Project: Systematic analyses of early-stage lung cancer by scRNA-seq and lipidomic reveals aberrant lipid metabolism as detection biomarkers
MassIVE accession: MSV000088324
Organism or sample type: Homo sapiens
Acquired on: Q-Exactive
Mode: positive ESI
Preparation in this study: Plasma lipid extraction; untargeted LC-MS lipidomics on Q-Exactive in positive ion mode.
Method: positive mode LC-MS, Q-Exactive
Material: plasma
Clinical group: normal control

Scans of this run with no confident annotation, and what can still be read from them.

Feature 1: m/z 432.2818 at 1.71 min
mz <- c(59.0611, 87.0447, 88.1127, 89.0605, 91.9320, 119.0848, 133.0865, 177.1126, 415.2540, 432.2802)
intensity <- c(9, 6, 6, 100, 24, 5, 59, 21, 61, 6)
ann <- c(NA, "C4H7O2+", NA, "C4H9O2+", NA, NA, "C6H13O3+", "C8H17O4+", "C18H39O10+ (NH3 lost)", "precursor")
ID: [M+NH4]+ of C18H38O10, probably Nonaethylene glycol, OCCOCCOCCOCCOCCOCCOCCOCCOCCO. Likely class: Organooxygen compounds.
Chance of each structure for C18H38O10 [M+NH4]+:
  Nonaethylene glycol, OCCOCCOCCOCCOCCOCCOCCOCCOCCO 84%
  none of these 16%

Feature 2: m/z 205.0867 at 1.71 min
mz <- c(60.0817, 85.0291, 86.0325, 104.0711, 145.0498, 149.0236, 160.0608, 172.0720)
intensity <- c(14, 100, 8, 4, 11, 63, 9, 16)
ann <- c(NA, "C4H5O2+", NA, NA, NA, "C8H5O3+ (C4H8 lost)", NA, NA)
ID: Tentative composition C12H13O3+.
Chance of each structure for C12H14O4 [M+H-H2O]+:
  Monobutyl phthalate, CCCCOC(=O)c1ccccc1C(=O)O 15%
  none of these 85%

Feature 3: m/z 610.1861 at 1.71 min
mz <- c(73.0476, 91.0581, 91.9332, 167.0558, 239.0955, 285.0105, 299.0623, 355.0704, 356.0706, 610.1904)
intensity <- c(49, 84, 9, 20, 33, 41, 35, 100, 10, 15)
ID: Likely siloxane background ion.

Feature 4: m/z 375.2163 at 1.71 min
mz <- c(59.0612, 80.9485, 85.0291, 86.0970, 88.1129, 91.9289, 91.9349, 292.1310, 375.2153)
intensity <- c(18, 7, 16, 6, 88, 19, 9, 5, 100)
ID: Small ions: 88.1129 C5H14N+, 86.0970 C5H12N+, 85.0291 C4H5O2+, 59.0612 C2H7N2+. No confident formula. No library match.

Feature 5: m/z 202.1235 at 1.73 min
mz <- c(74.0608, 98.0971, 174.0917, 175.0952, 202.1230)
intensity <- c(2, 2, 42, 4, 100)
ann <- c("C3H8NO+", "C6H12N+", "C11H12NO+ (C2H4 lost)", NA, "precursor")
ID: Tentatively 6-ethoxy-2,4-dimethylquinoline, CCOc1ccc2nc(C)cc(C)c2c1 (C13H15NO, [M+H]+).
Chance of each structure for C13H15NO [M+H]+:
  6-ethoxy-2,4-dimethylquinoline, CCOc1ccc2nc(C)cc(C)c2c1 66%
  none of these 34%

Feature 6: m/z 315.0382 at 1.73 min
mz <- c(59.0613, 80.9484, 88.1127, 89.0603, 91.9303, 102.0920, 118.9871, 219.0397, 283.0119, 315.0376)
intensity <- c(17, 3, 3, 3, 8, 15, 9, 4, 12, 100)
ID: Tentative composition C7H18NaO8P2+.

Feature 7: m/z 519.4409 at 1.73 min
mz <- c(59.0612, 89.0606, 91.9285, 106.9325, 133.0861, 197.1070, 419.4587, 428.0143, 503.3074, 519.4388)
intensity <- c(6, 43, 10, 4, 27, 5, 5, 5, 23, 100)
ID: Small ions: 89.0606 C4H9O2+, 59.0612 C2H7N2+. No confident formula. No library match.

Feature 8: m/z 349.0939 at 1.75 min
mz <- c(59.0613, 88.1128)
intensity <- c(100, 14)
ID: Small ions: 88.1128 C5H14N+, 59.0613 C2H7N2+. No confident formula. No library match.

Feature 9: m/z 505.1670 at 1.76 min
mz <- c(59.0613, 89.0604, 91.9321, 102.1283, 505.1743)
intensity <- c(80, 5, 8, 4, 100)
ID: Tentative composition C20H34KO12+. This ion alone may not settle the call.

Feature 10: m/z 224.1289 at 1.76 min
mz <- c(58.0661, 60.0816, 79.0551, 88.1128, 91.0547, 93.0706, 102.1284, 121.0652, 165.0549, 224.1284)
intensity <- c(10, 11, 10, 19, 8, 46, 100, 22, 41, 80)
ann <- c("C3H8N+", "C3H10N+", "C6H7+", "C5H14N+", "C7H7+", "C7H9+", NA, "C8H9O+", "C9H9O3+ (C3H9N lost)", "precursor")
ID: The ion is C12H18NO3+.

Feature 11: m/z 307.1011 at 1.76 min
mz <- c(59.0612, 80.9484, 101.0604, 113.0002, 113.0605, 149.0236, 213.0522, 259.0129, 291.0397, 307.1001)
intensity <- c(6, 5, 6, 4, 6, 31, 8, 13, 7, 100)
ann <- c(NA, NA, "C5H9O2+", NA, "C6H9O2+", "C8H5O3+", NA, NA, NA, "precursor")
ID: Tentative composition C10H20NaO9+. This ion alone may not settle the call.

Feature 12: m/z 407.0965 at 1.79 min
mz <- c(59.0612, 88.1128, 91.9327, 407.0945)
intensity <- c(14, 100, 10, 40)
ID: The ion is C14H24KO11+. This ion alone may not settle the call. Some main peaks are unassigned, so the spectrum may be mixed.

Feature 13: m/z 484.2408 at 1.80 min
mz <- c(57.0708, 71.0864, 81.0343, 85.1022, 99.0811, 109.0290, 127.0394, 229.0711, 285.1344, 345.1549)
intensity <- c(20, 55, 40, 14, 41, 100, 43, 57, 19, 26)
ann <- c("C4H9+", "C5H11+", "C5H5O+", "C6H13+", "C6H11O+", "C6H5O2+", "C6H7O3+", "C10H13O6+", NA, NA)
ID: [M+NH4]+ of C20H34O12; a weak lead is CCCCCC(=O)OC1C(O)C(OCC(O)C(O)CO)OC(COC(C)=O)C1OC(C)=O or something close to it. Likely class: Saccharolipids.
Chance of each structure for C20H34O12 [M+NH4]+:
  CCCCCC(=O)OC1C(O)C(OCC(O)C(O)CO)OC(COC(C)=O)C1OC(C)=O 7%
  CCCCCC(=O)OC1C(O)C(COC(C)=O)OC(OCC(O)C(O)CO)C1OC(C)=O (in silico) 4%
  CCCCCC(=O)OC1C(OCC(O)C(O)CO)OC(COC(C)=O)C(O)C1OC(C)=O 4%
  none of these 85%

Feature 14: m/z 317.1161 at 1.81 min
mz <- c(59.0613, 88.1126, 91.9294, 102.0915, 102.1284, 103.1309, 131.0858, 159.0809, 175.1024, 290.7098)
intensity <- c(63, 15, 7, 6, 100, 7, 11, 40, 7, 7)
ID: Small ions: 131.0858 C10H11+, 102.1284 C6H16N+, 88.1126 C5H14N+, 59.0613 C2H7N2+. No confident formula. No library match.

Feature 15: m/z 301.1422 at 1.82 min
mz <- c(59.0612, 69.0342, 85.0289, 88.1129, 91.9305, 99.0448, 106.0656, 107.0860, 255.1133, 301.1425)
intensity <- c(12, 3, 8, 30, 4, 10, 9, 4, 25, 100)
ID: Small ions: 107.0860 C8H11+, 106.0656 C7H8N+, 99.0448 C5H7O2+, 88.1129 C5H14N+, 85.0289 C4H5O2+, 69.0342 C4H5O+, 59.0612 C2H7N2+. Formula candidates: C14H17N6O2+ (92% of fragment height). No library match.

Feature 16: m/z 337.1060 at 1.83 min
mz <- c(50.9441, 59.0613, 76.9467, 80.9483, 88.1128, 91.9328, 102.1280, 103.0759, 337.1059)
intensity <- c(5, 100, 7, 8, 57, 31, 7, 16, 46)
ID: Tentative composition C15H22KO6+. This ion alone may not settle the call. Some main peaks are unassigned, so the spectrum may be mixed.

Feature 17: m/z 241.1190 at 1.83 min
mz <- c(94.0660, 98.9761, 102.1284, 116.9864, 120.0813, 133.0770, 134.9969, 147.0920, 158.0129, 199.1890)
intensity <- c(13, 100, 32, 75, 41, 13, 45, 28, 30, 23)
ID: Probably not a sample metabolite as such: calcium adduct ion, CaC5H21N4O4+.

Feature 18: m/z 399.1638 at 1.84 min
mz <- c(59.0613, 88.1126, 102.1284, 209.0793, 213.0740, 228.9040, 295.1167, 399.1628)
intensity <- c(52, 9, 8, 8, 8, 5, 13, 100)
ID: Small ions: 102.1284 C6H16N+, 88.1126 C5H14N+, 59.0613 C2H7N2+. Formula candidates: C15H23N6O7+ (91% of fragment height). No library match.

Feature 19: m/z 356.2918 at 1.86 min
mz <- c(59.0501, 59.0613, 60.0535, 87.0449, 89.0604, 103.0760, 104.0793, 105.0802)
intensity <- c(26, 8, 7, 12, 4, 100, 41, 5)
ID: Small ions: 103.0760 C5H11O2+, 87.0449 C4H7O2+, 59.0613 C2H7N2+, 59.0501 C3H7O+. No confident formula. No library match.

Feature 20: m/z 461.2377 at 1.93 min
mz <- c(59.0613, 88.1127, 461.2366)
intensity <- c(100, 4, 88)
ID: Small ions: 59.0613 C2H7N2+. Formula candidates: C27H33N4OS+ (67% of fragment height). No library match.

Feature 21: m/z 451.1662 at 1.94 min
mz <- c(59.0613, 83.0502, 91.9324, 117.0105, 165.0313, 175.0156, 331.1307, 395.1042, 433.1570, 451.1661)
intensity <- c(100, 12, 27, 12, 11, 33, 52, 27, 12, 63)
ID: Losses from the precursor: H2O to 433.1570, C4H8 to 395.1042. Small ions: 83.0502 C5H7O+, 59.0613 C2H7N2+. No confident formula. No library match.

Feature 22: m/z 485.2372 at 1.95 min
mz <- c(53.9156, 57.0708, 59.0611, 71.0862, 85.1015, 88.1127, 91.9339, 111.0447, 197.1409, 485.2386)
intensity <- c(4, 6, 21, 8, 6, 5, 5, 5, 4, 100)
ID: Small ions: 88.1127 C5H14N+, 85.1015 C6H13+, 71.0862 C5H11+, 59.0611 C2H7N2+, 57.0708 C4H9+. No confident formula. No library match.

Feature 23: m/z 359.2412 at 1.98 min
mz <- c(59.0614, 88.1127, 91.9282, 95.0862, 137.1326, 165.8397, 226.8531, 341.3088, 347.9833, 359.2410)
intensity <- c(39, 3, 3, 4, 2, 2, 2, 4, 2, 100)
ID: The ion is C17H36NaO6+. This ion alone may not settle the call.

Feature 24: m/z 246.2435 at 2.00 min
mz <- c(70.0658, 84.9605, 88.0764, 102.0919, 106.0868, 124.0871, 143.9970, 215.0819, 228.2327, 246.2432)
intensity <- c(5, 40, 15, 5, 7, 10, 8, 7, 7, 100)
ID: The ion is C14H32NO2+.

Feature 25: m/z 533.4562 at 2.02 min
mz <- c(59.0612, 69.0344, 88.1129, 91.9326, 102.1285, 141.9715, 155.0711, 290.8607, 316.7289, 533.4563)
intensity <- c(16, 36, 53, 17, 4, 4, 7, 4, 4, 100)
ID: The ion is C32H62NaO4+. This ion alone may not settle the call.

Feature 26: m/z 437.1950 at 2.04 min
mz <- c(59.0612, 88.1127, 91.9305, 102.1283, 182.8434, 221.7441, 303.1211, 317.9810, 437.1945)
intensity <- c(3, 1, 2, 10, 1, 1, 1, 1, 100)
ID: Small ions: 102.1283 C6H16N+, 88.1127 C5H14N+, 59.0612 C2H7N2+. No confident formula. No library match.

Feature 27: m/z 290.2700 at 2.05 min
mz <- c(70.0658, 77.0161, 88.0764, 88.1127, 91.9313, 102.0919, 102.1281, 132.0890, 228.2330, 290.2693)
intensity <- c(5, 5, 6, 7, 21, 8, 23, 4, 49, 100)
ann <- c("C4H8N+", NA, "C4H10NO+", "C5H14N+", NA, "C5H12NO+", "C6H16N+", NA, "C14H30NO+ (C2H6O2 lost)", "precursor")
ID: Tentative composition C16H36NO3+.
Chance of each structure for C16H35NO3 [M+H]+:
  2-[decyl-[2-(2-hydroxyethoxy)ethyl]amino]ethanol, CCCCCCCCCCN(CCO)CCOCCO 25%
  none of these 75%

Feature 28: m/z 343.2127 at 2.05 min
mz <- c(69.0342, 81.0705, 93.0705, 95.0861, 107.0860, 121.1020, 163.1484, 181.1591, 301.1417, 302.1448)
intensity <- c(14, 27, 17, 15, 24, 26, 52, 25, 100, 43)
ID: Losses from the precursor: C6H10O5 to 181.1591, C6H12O6 to 163.1484. Small ions: 163.1484 C12H19+, 121.1020 C9H13+, 107.0860 C8H11+, 95.0861 C7H11+, 93.0705 C7H9+, 81.0705 C6H9+, 69.0342 C4H5O+. No confident formula. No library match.

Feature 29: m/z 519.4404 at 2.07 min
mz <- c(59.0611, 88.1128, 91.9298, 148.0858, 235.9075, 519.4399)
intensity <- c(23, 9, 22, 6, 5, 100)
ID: The ion is C31H60NaO4+. This ion alone may not settle the call.

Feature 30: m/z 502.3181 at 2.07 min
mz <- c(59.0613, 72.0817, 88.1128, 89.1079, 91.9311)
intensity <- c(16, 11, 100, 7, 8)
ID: Small ions: 89.1079 C4H13N2+, 88.1128 C5H14N+, 72.0817 C4H10N+, 59.0613 C2H7N2+. No confident formula. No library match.

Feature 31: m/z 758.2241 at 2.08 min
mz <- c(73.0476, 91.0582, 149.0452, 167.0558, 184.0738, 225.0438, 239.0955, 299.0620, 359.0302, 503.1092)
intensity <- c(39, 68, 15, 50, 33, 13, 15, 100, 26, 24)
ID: Likely siloxane background ion.

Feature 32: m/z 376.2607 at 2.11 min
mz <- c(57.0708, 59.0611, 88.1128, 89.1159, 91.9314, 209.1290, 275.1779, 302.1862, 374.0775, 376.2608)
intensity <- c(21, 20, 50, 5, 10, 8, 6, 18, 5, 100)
ann <- c("C4H9+", "C2H7N2+", "C5H14N+", NA, NA, "C11H17N2O2+", "C16H23N2O2+", "C17H24N3O2+ (C4H10O lost)", NA, "precursor")
ID: Ion C21H34N3O3+, likely [M+H]+ of C21H33N3O3; structure open. A better scan would help confirm this.
Chance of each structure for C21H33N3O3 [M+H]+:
  CC(C)(C)C(=O)Nc1cc(NC(=O)C(C)(C)C)cc(NC(=O)C(C)(C)C)c1 29%
  CC(C)(C)C(=O)c1c(N)c(C(=O)C(C)(C)C)c(N)c(C(=O)C(C)(C)C)c1N 6%
  CC(C)(C)C(=O)Nc1cccc(NC(=O)C(C)(C)C)c1NC(=O)C(C)(C)C 4%
  CC(C)CC(=O)Nc1cc(NC(=O)C(C)(C)C)cc(NC(=O)C(C)(C)C)c1 3%
  none of these 58%

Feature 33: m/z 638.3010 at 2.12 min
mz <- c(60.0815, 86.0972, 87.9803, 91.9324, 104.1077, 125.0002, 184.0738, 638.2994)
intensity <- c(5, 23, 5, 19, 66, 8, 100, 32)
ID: Small ions: 104.1077 C5H14NO+, 86.0972 C5H12N+, 60.0815 C3H10N+. Formula candidates: C26H49NNaO15+ (83% of fragment height). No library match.

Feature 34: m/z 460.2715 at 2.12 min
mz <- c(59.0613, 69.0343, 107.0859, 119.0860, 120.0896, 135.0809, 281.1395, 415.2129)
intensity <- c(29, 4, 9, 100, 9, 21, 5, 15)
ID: Losses from the precursor: C2H7N to 415.2129. Small ions: 119.0860 C9H11+, 107.0859 C8H11+, 59.0613 C2H7N2+. No confident formula. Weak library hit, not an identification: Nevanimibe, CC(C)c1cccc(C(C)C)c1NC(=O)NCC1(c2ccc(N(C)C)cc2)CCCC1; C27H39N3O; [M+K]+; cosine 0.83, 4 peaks.
